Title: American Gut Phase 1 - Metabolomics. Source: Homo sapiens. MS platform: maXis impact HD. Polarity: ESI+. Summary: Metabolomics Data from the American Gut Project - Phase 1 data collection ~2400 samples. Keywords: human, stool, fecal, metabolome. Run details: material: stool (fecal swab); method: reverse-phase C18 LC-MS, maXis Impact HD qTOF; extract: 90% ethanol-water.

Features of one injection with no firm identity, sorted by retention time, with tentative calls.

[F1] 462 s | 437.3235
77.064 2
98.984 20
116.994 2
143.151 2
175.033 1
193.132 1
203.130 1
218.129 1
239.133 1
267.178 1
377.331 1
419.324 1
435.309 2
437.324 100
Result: Tentative composition C24H46NaO5+. This ion alone may not settle the call.

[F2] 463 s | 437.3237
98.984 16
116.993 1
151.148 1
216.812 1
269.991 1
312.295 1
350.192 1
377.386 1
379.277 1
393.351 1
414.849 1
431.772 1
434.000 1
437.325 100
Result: Tentative composition C24H46NaO5+. This ion alone may not settle the call.
Fragment ions: 437.325 precursor | 151.148 C11H19+

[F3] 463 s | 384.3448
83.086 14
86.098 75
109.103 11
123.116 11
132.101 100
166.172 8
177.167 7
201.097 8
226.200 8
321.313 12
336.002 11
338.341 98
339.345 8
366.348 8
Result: Tentative composition C23H46NO3+. Class: Carboxylic acids and derivatives.
Fragment ions: 338.341 C22H44NO+ (loss of CH2O2) | 132.101 C6H14NO2+ | 83.086 C6H11+

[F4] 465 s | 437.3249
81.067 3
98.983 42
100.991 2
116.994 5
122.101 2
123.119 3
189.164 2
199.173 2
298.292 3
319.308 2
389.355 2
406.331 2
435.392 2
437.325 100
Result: Tentative composition C24H46NaO5+. This ion alone may not settle the call.

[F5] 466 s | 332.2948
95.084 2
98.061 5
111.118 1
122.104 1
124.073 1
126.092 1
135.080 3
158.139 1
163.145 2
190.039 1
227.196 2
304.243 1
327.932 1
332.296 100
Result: Tentatively the lipid FA 18:3 amide of pyrrolidine (C22H37NO, [M+H]+).

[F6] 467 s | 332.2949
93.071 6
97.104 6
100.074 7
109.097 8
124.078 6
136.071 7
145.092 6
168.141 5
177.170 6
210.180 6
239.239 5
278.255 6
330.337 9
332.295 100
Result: Tentative composition C22H38NO+. A better scan would help confirm this.

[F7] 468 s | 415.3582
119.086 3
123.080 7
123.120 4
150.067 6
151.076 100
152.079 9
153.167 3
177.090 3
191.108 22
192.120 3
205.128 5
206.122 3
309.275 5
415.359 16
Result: Composition C28H47O2+; not identified further. A better scan would help confirm this.
Candidates for C28H46O2 [M+H]+, with the chance of each: CC(=CCCC1(C)CCc2cc(O)c(C)c(C)c2O1)CCCC(C)CCCC(C)C (0.08) | dehydro-gamma-tocopherol, Cc1c(O)cc2c(c1C)OC(C)(CCCC(C)CCCC(C)CCCC(C)C)C=C2 (0.07) | CC(=CCCC(C)CCCC1(C)CCc2cc(O)c(C)c(C)c2O1)CCCC(C)C (0.07) | CC(C)=CCCC(C)CCCC(C)CCCC1(C)CCc2cc(O)c(C)c(C)c2O1 (0.07) | CC(=CCCC(C)CCCC1(C)CCc2c(C)c(O)cc(C)c2O1)CCCC(C)C (0.05) | not listed (0.66)
Fragment ions: 415.359 precursor | 191.108 C12H15O2+ | 151.076 C9H11O2+ | 123.080 C8H11O+

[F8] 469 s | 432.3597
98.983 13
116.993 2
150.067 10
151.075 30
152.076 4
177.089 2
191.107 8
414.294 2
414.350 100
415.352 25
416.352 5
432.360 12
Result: Tentative composition C26H46N3O2+. A better scan would help confirm this.
Fragment ions: 432.360 precursor | 414.350 C26H44N3O+ (loss of H2O) | 191.107 C12H15O2+ | 151.075 C9H11O2+

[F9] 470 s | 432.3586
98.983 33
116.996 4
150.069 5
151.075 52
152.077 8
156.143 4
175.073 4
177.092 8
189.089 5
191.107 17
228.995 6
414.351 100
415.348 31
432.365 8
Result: Tentative composition C26H46N3O2+. A better scan would help confirm this.

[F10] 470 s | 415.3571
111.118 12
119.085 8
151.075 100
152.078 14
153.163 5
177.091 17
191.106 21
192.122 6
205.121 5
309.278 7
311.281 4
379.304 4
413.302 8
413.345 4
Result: Composition C28H47O2+; not identified further. A better scan would help confirm this.
Candidates for C28H46O2 [M+H]+, with the chance of each: CC(=CCCC1(C)CCc2cc(O)c(C)c(C)c2O1)CCCC(C)CCCC(C)C (0.08) | dehydro-gamma-tocopherol, Cc1c(O)cc2c(c1C)OC(C)(CCCC(C)CCCC(C)CCCC(C)C)C=C2 (0.07) | CC(=CCCC(C)CCCC1(C)CCc2cc(O)c(C)c(C)c2O1)CCCC(C)C (0.07) | CC(C)=CCCC(C)CCCC(C)CCCC1(C)CCc2cc(O)c(C)c(C)c2O1 (0.07) | CC(=CCCC(C)CCCC1(C)CCc2c(C)c(O)cc(C)c2O1)CCCC(C)C (0.05) | not listed (0.66)
Fragment ions: 309.278 C20H37O2+ (loss of C8H10) | 205.121 C13H17O2+ | 191.106 C12H15O2+ | 177.091 C11H13O2+ | 151.075 C9H11O2+ | 119.085 C9H11+

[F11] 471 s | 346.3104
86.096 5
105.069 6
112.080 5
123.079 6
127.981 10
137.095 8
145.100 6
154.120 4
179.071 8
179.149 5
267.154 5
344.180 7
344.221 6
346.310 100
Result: Tentative composition C23H40NO+. A better scan would help confirm this.

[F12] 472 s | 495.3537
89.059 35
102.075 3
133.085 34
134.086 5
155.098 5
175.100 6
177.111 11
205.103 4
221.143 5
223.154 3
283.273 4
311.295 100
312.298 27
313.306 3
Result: Tentative composition C24H52N2O6P+. A better scan would help confirm this.
Fragment ions: 311.295 C20H39O2+ (loss of C4H13N2O4P)

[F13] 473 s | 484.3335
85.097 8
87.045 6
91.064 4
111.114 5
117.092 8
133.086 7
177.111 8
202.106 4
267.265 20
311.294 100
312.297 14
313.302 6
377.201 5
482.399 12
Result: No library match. Formula: undetermined. Low-mass fragments fit 133.086 C6H13O3+, 87.045 C4H7O2+.

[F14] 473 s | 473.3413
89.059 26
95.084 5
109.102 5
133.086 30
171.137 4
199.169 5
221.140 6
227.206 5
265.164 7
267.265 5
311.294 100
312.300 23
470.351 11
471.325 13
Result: Likely Phylloquinone, CC(=CCC1=C(C)C(=O)c2ccccc2C1=O)CCCC(C)CCCC(C)CCCC(C)C or a close isomer (C31H46O2, [M+Na]+). A better scan would help confirm this.
Candidates for C31H46O2 [M+Na]+, with the chance of each: Phylloquinone, CC(=CCC1=C(C)C(=O)c2ccccc2C1=O)CCCC(C)CCCC(C)CCCC(C)C (0.41) | not listed (0.59)
Fragment ions: 311.294 C20H39O2+ (loss of C11H7Na) | 199.169 C12H23O2+ | 109.102 C8H13+

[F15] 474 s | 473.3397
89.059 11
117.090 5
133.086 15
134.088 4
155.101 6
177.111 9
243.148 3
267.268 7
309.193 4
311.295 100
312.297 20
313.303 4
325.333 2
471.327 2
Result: [M+Na]+ of C31H46O2; a weak lead is Phylloquinone, CC(=CCC1=C(C)C(=O)c2ccccc2C1=O)CCCC(C)CCCC(C)CCCC(C)C or something close to it. A better scan would help confirm this.
Candidates for C31H46O2 [M+Na]+, with the chance of each: Phylloquinone, CC(=CCC1=C(C)C(=O)c2ccccc2C1=O)CCCC(C)CCCC(C)CCCC(C)C (0.53) | not listed (0.47)
Fragment ions: 311.295 C20H39O2+ (loss of C11H7Na) | 267.268 C18H35O+

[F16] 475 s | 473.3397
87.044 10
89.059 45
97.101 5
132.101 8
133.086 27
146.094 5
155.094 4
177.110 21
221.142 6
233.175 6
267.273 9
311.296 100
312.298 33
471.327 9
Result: [M+Na]+ of C31H46O2; a weak lead is Phylloquinone, CC(=CCC1=C(C)C(=O)c2ccccc2C1=O)CCCC(C)CCCC(C)CCCC(C)C or something close to it. A better scan would help confirm this.
Candidates for C31H46O2 [M+Na]+, with the chance of each: Phylloquinone, CC(=CCC1=C(C)C(=O)c2ccccc2C1=O)CCCC(C)CCCC(C)CCCC(C)C (0.54) | not listed (0.46)
Fragment ions: 311.296 C20H39O2+ (loss of C11H7Na) | 97.101 C7H13+ | 87.044 C4H7O2+

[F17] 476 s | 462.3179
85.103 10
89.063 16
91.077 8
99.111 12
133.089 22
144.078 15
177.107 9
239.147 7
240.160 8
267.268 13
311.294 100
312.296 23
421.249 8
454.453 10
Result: Tentative composition C27H44NO5+. A better scan would help confirm this.
Fragment ions: 311.294 C20H39O2+ (loss of C7H5NO3) | 267.268 C18H35O+ (loss of C9H9NO4) | 240.160 C13H22NO3+

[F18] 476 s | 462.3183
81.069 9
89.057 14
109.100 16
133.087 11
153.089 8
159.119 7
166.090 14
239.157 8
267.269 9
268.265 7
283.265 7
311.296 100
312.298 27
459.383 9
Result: Tentative composition C27H44NO5+. A better scan would help confirm this.
Candidates for C27H40O5 [M+NH4]+, with the chance of each: CC1CCC2(OC1)OC1CC3C4CCC5CC(O)CCC5(C)C4C(=O)C(=O)C3(C)C1C2C (0.13) | CC1COC2(OC3CC4C5CCC6CC(O)CCC6(C)C5CC(=O)C4(C)C3C2C)C(=O)C1 (0.08) | Nummularogenin, CC1CCC2(OC1)OC1CC3C4CCC5CC(O)C(=O)CC5(C)C4CC(=O)C3(C)C1C2C (0.08) | CC1COC2(OC3CC4C5CC(=O)C6CC(O)CCC6(C)C5CCC4(C)C3C2C)C(=O)C1 (0.07) | not listed (0.64)
Fragment ions: 311.296 C20H39O2+ (loss of C7H5NO3) | 268.265 C17H34NO+ (loss of C10H10O4) | 267.269 C18H35O+ (loss of C9H9NO4) | 109.100 C8H13+ | 81.069 C6H9+

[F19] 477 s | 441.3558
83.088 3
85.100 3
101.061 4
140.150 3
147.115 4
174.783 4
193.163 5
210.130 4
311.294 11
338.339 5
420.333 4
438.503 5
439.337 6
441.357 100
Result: Tentative composition C26H49O5+. A better scan would help confirm this.

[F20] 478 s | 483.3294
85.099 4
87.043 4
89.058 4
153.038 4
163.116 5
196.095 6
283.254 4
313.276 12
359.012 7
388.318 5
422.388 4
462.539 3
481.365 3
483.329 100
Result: Tentative composition C25H48NaO7+. This ion alone may not settle the call.

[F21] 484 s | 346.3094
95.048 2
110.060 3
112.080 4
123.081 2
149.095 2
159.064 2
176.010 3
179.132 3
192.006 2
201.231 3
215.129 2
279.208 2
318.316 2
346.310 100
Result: Composition C23H40NO+; not identified further. A better scan would help confirm this.

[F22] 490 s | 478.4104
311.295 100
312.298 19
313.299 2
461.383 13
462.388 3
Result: Composition C26H56NO6+; not identified further. Much of the strong signal is not assigned to this ion.

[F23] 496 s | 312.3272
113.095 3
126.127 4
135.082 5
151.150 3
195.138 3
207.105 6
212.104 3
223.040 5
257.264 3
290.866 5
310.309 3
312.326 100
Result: Tentative composition C20H42NO+. A better scan would help confirm this.

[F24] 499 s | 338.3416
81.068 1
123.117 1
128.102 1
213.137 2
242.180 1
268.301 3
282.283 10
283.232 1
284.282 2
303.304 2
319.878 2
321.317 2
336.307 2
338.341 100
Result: Tentative composition C22H44NO+.

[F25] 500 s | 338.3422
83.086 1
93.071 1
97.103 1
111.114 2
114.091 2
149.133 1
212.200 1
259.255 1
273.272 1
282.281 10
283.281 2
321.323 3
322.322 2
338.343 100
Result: Tentative composition C22H44NO+.

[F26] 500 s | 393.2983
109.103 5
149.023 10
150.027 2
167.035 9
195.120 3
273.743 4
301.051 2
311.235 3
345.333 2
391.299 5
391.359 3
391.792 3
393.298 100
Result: Tentative composition C24H41O4+. A better scan would help confirm this.

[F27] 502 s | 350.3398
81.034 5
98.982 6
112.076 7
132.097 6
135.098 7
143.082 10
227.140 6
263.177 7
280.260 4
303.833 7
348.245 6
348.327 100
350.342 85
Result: Tentative composition C23H44NO+. A better scan would help confirm this.

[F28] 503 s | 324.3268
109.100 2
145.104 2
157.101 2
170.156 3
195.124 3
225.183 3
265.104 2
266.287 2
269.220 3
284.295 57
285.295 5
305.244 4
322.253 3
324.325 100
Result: Tentative composition C21H42NO+. A better scan would help confirm this.
Fragment ions: 324.325 precursor | 284.295 C18H38NO+ (loss of C3H4)

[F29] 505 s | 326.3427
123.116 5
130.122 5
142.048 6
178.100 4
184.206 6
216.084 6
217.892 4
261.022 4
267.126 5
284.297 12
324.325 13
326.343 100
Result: Composition C21H44NO+; not identified further. A better scan would help confirm this.
